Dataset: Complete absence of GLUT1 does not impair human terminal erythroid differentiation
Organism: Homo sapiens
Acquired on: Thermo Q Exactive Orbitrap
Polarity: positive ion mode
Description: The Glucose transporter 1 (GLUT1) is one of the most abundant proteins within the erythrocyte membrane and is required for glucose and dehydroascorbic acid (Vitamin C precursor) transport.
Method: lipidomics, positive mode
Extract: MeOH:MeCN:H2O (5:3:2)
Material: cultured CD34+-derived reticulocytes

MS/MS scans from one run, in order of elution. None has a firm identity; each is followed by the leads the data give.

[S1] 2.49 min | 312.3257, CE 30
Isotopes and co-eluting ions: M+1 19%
(57.0708 0.02) C4H9+
(60.0452 0.12) C2H6NO+
(71.0864 0.02) C5H11+
(85.1017 0.01) C6H13+
(312.3258 1.00) precursor
ID: Tentatively N-octadecylacetamide, CCCCCCCCCCCCCCCCCCNC(C)=O or a related isomer (C20H41NO, [M+H]+). Estimated probability 0.69.
Candidates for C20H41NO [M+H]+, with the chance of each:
  N-octadecylacetamide, CCCCCCCCCCCCCCCCCCNC(C)=O: 69%
  something else: 31%

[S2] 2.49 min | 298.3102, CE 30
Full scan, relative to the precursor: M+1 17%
(53.9523 0.02)
(57.0707 0.08) C4H9+
(71.0863 0.10) C5H11+
(85.1018 0.07) C6H13+
(92.1018 0.10)
(112.9326 0.02)
(257.2666 0.04)
(298.3107 1.00) precursor
ID: Ion formula C19H40NO+; adduct and structure open. Estimated probability 1.00.

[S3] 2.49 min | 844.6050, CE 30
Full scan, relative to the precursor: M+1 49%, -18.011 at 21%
(86.0970 0.07) C5H12N+
(92.1000 0.04)
(92.1051 0.07)
(125.0002 0.04) C2H6O4P+
(184.0732 1.00) C5H15NO4P+
ID: Tentatively the lipid PC 38:3;O2 (C46H86NO10P, [M+H]+). This scan alone may not settle the call. Estimated probability 0.69.

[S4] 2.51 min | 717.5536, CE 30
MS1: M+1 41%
(56.0716 0.04)
(76.0113 0.05)
(86.0969 0.06) C5H12N+
(92.1033 0.08)
(162.0894 0.05)
(184.0732 1.00) C5H15NO4P+
(280.8144 0.06)
(284.8654 0.06)
(376.2813 0.06)
(495.6804 0.05)
(659.8132 0.06)
ID: Best ion formula, uncertain: C39H78N2O7P+. Estimated probability 0.72.

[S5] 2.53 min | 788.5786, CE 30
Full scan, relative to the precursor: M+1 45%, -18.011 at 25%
(86.0969 0.08) C5H12N+
(92.1051 0.08)
(184.0732 1.00) C5H15NO4P+
ID: Ion C43H83NO9P+, likely [M+H]+ of C43H82NO9P; structure open. Likely class: Glycerophospholipids. This scan alone may not settle the call. Estimated probability 0.76.

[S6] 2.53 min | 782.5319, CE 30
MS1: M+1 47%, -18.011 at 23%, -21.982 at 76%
(59.0613 0.07)
(86.0971 0.09) C5H12N+
(91.0545 0.10) C7H7+
(92.0998 0.11)
(92.1058 0.21)
(95.0863 0.12) C7H11+
(119.0865 0.08) C9H11+
(153.8322 0.08)
(173.8879 0.08)
(184.0733 1.00) C5H15NO4P+
(353.1483 0.09)
(641.5035 0.11) C40H67NO5+•
(679.3254 0.09)
(686.0947 0.11)
ID: Best ion formula, uncertain: C43H77NO9P+.

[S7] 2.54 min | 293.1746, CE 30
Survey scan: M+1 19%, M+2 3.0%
(54.0428 0.11)
(57.0708 0.12) C4H9+
(92.1049 0.12)
(123.0944 0.12)
(181.0499 0.15) C9H9O4+
(209.1175 0.18) C12H17O3+ loss of C5H8O
(237.1122 0.28) C13H17O4+ loss of C4H8
(261.2918 0.13)
(293.1741 1.00) precursor
ID: Best ion formula, uncertain: C17H25O4+. Estimated probability 0.71.

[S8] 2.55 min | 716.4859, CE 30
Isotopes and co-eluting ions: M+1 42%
(86.0969 0.07) C5H12N+
(92.1046 0.10)
(184.0732 1.00) C5H15NO4P+
ID: Tentatively the lipid PS 32:1 (C38H72NO10P, [M+H-H2O]+). Estimated probability 0.53.

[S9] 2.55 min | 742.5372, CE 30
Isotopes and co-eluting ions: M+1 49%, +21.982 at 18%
(58.8900 0.05)
(86.0969 0.08) C5H12N+
(92.1028 0.16)
(184.0732 1.00) C5H15NO4P+
(230.0751 0.05)
ID: Best ion formula, uncertain: C41H77NO8P+. Estimated probability 0.81.

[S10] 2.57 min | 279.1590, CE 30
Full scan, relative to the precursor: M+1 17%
(57.0708 0.09) C4H9+
(71.0863 0.04) C5H11+
(98.9756 0.07)
(116.9860 0.05)
(149.0233 1.00) C8H5O3+
ID: Tentatively MEHP, CCCCC(CC)COC(=O)c1ccccc1C(=O)O (C16H22O4, [M+H]+). Estimated probability 0.55.
Candidates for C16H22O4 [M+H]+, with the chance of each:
  MEHP, CCCCC(CC)COC(=O)c1ccccc1C(=O)O: 55%
  Dibutyl phthalate, CCCCOC(=O)c1ccccc1C(=O)OCCCC: 8%
  Octyl hydrogen phthalate, CCCCCCCCOC(=O)c1ccccc1C(=O)O: 6%
  Diisobutyl phthalate, CC(C)COC(=O)c1ccccc1C(=O)OCC(C)C: 4%
  something else: 27%

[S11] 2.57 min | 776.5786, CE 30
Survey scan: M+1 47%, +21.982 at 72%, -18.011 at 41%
(86.0970 0.07) C5H12N+
(184.0733 1.00) C5H15NO4P+
ID: Ion C42H83NO9P+, likely [M+H]+ of C42H82NO9P; structure open. Estimated probability 0.85.

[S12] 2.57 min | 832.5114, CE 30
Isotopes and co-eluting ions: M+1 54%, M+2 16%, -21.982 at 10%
(67.0550 0.48) C5H7+
(79.0548 0.50) C6H7+
(81.0704 0.49) C6H9+
(91.0549 0.67) C7H7+
(93.0701 0.49) C7H9+
(95.0861 0.55) C7H11+
(97.0651 0.23) C6H9O+
(105.0706 0.49) C8H9+
(107.0859 0.29) C8H11+
(117.0701 0.22) C9H9+
(119.0857 0.80) C9H11+
(121.1014 0.20) C9H13+
(133.1013 0.38) C10H13+
(143.0862 0.18) C11H11+
(184.0732 1.00) C5H15NO4P+
(203.1793 0.38) C15H23+
(361.2719 0.57)
(647.5012 0.53)
ID: Probably PS 40:8, C46H74NO10P, as [M+H]+. Estimated probability 0.74.

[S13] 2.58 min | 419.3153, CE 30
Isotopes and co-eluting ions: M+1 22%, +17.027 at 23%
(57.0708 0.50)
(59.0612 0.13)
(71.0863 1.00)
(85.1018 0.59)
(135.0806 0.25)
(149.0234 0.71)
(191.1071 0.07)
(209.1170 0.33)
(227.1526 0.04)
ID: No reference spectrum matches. Formula: undetermined. Small ions: 149.0234 C8H5O3+, 135.0806 C9H11O+, 85.1018 C6H13+.

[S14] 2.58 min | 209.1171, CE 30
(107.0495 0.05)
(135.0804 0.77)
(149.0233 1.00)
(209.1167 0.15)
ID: Ion formula C12H17O3+; adduct and structure open. May be an in-source fragment. The spectrum may be mixed.

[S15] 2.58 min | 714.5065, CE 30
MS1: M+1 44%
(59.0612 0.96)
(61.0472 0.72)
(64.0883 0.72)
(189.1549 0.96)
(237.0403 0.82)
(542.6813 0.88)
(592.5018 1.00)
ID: Best ion formula, uncertain: C39H73NO8P+. This ion alone may not settle the call. Much of the strong signal is not assigned to this ion.

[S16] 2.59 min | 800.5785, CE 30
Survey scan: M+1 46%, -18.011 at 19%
(86.0971 0.06) C5H12N+
(92.1046 0.04)
(184.0732 1.00) C5H15NO4P+
ID: Best ion formula, uncertain: C44H83NO9P+. Likely class: Glycerophospholipids. Estimated probability 0.88.

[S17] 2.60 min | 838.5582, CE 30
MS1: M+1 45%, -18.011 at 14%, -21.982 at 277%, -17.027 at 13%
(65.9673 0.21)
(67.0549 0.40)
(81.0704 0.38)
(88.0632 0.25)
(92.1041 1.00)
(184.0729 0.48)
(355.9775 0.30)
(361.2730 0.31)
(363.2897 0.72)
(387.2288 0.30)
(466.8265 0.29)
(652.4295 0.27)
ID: Best ion formula, uncertain: C46H81NO10P+. This scan alone may not settle the call.

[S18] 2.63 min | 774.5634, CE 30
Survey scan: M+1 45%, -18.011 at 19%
(86.0971 0.07) C5H12N+
(184.0733 1.00) C5H15NO4P+
ID: Probably PC 34:2;O, C42H80NO9P, as [M+H]+. Estimated probability 0.86.

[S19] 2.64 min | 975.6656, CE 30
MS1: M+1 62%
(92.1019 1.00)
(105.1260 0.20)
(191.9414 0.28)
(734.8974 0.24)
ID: Best ion formula, uncertain: C58H91N2O10+. This ion alone may not settle the call. Much of the strong signal is not assigned to this ion.

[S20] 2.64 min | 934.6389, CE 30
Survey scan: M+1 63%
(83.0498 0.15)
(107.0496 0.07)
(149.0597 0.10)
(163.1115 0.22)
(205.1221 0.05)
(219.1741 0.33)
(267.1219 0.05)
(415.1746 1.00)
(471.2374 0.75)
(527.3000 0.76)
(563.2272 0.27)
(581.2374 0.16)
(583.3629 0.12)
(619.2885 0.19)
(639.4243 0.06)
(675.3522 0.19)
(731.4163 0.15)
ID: Best ion formula, uncertain: C56H88NO10+.

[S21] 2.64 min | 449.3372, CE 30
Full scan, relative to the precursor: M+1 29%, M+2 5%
(59.0613 1.00) C2H7N2+
ID: Best ion formula, uncertain: C26H45N2O4+. Estimated probability 0.56.

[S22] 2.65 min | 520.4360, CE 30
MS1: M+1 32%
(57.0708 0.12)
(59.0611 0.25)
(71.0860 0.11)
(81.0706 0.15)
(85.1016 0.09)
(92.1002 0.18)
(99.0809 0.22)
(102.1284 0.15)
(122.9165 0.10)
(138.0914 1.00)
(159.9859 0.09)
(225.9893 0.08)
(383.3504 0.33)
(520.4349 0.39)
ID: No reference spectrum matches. Formula: undetermined. Small ions: 138.0914 C8H12NO+, 102.1284 C6H16N+, 99.0809 C6H11O+, 85.1016 C6H13+, 81.0706 C6H9+, 71.0860 C5H11+.

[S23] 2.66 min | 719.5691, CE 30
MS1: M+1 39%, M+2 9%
(86.0969 0.07) C5H12N+
(92.1021 0.13)
(184.0732 1.00) C5H15NO4P+
ID: Best ion formula, uncertain: C39H80N2O7P+. Estimated probability 0.81.

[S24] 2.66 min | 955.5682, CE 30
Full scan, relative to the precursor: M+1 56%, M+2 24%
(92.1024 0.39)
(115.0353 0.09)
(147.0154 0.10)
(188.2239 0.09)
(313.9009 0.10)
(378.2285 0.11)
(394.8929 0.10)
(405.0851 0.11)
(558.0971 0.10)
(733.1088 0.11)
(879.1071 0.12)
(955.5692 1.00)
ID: Best ion formula, uncertain: C56H84KO10+. This ion alone may not settle the call.

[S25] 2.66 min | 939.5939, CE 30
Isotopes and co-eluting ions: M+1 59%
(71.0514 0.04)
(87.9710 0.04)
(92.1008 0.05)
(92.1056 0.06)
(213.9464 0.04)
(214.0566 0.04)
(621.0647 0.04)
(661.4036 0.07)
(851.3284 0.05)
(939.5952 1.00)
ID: Best ion formula, uncertain: C56H84NaO10+. This ion alone may not settle the call.
